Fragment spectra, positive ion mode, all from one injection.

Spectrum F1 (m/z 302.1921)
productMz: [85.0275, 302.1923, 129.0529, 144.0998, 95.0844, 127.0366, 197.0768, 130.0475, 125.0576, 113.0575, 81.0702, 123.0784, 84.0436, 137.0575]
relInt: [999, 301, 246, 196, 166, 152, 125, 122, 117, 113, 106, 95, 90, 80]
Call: Unassigned. RT 0.6 min.

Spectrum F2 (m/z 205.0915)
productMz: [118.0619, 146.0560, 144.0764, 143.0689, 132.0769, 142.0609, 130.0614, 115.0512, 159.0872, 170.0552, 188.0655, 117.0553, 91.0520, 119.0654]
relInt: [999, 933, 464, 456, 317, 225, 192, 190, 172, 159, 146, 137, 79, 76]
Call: Losses from the precursor: NH3 to 188.0655, H2O + NH3 to 170.0552, CH2O2 to 159.0872. RT 1.1 min.

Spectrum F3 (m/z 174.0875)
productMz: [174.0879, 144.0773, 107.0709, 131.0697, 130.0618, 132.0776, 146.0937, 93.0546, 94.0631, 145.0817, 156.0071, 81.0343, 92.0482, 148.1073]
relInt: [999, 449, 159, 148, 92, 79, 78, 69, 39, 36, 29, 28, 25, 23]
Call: Ion formula probably C9H13NNaO+. This ion alone may not settle the call. RT 0.8 min.
Assigned peaks: 81.0343 C5H5O+ (C4H8NNa lost); 94.0631 C4H9NNa+ (C5H4O lost); 130.0618 C7H9NNa+ (C2H4O lost); 132.0776 C7H11NNa+ (C2H2O lost); 144.0773 C8H11NNa+ (CH2O lost); 146.0937 C8H13NNa+ (CO lost); 174.0879 precursor

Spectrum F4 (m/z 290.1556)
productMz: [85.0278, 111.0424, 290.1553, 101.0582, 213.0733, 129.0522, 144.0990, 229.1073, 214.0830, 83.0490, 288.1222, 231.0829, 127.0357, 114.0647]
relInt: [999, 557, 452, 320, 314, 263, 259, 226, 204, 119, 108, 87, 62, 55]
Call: Losses from the precursor: C6H10O4 to 144.0990. By mass alone: 114.0647 C4H8N3O+. RT 0.6 min.

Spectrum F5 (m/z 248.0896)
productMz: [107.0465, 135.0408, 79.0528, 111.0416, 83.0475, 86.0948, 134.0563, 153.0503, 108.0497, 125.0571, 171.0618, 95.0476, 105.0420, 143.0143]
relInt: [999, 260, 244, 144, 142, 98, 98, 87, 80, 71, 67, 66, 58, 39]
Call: Ranked ion formulas (unconfirmed): C8H14N3O6+ (81% of fragment height). By mass alone: 86.0948 C5H12N+. RT 0.9 min.

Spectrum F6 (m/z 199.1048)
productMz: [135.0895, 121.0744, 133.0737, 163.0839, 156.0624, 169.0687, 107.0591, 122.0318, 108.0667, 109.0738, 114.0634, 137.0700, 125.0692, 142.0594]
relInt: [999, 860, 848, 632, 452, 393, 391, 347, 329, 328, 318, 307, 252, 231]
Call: Losses from the precursor: 2 H2O to 163.0839, CH2O2 + H2O to 135.0895. By mass alone: 142.0594 C5H8N3O2+. RT 0.5 min.

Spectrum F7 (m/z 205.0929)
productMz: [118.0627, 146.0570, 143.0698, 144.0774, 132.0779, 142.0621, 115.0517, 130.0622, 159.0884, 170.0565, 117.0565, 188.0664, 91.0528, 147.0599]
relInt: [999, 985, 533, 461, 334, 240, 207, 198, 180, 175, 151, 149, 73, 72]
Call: Losses from the precursor: NH3 to 188.0664, H2O + NH3 to 170.0565, CH2O2 to 159.0884, C2H5NO2 to 130.0622. RT 0.8 min.

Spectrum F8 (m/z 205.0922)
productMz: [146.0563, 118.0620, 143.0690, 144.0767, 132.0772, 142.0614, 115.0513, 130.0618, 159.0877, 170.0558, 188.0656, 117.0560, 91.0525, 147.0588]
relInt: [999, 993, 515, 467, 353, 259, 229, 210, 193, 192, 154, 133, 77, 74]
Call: Losses from the precursor: NH3 to 188.0656, H2O + NH3 to 170.0558, CH2O2 to 159.0877, C2H5NO2 to 130.0618. RT 1.0 min.

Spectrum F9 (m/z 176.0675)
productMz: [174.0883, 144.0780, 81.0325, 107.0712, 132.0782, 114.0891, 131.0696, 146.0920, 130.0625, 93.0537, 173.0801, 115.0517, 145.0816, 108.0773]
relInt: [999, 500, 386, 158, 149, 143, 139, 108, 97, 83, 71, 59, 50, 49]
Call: Losses from the precursor: CO2 to 132.0782. By mass alone: 93.0537 C3H9O3+. RT 0.6 min.

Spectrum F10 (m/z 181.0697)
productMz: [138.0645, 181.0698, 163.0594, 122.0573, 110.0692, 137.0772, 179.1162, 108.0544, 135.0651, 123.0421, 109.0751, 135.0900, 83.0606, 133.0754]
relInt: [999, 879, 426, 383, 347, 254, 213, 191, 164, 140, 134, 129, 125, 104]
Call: Losses from the precursor: H2O to 163.0594, HNCO to 138.0645, CH2O2 to 135.0651. RT 0.5 min.

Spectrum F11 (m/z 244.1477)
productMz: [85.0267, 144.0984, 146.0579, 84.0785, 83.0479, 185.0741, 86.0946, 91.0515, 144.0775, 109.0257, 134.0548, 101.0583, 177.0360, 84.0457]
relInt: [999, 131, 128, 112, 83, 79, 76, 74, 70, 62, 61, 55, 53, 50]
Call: Ranked ion formulas (unconfirmed): C12H23NO2P+ (34% of fragment height). RT 1.1 min.

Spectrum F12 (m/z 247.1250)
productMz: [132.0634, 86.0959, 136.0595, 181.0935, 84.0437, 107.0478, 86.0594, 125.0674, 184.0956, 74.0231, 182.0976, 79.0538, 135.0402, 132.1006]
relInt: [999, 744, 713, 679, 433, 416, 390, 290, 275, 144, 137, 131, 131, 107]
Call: By mass alone: 86.0959 C5H12N+. RT 0.6 min.

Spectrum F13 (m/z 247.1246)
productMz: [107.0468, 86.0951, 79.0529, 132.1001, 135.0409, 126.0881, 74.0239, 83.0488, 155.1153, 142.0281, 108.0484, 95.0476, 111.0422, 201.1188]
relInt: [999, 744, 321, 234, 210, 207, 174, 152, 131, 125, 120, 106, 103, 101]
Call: Losses from the precursor: CH2O2 to 201.1188. By mass alone: 86.0951 C5H12N+, 74.0239 C2H4NO2+. RT 0.6 min.

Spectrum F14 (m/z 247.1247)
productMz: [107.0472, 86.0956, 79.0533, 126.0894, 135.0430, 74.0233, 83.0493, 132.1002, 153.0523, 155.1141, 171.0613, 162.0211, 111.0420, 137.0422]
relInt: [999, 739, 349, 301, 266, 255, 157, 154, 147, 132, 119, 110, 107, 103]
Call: By mass alone: 86.0956 C5H12N+, 74.0233 C2H4NO2+. RT 0.6 min.

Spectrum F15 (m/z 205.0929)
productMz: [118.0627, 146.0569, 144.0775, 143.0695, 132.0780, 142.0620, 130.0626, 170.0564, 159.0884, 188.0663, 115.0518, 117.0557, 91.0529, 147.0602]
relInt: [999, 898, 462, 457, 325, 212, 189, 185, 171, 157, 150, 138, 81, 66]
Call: Losses from the precursor: NH3 to 188.0663, H2O + NH3 to 170.0564, CH2O2 to 159.0884. RT 0.7 min.

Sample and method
Species: Homo sapiens
Instrument: impact
Clinical group: non-type 1 diabetes
Material: Urine
Method: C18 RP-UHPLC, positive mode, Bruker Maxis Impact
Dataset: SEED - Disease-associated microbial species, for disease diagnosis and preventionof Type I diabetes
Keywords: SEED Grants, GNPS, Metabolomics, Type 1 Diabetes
